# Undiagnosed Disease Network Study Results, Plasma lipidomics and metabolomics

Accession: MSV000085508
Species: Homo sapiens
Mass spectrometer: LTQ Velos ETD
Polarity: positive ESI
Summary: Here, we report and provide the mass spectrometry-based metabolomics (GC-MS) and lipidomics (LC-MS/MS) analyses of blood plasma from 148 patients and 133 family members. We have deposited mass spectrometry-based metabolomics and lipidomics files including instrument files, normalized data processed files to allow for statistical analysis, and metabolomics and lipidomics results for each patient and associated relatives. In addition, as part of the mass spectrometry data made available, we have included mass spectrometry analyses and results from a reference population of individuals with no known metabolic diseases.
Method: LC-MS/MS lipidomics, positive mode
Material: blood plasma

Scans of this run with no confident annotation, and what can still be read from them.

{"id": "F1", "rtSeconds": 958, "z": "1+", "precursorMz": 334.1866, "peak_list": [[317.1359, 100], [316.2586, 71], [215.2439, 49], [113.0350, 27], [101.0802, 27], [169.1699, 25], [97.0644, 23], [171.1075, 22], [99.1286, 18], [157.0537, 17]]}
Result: Small ions: 169.1699 C10H21N2+, 113.0350 C4H5N2O2+.

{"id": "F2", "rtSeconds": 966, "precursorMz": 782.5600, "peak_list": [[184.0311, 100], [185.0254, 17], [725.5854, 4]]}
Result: Best ion formula, uncertain: C44H79NO8P+. What was isolated is the M+2 isotope of that ion. (p = 0.57)

{"id": "F3", "rtSeconds": 967, "precursorMz": 764.5400, "peak_list": [[592.5767, 100], [194.9702, 95, "C4H4O7P+"], [570.5297, 82], [764.5442, 19, "C40H79NO10P+ (precursor)"], [610.5801, 9, "C38H76NO4+ (C2H3O6P lost)"], [591.6705, 6], [746.5519, 5], [522.3694, 4]]}
Result: Best ion formula, uncertain: C40H79NO10P+. Likely class: Glycerophospholipids. A better scan would help confirm this. (p = 0.71)
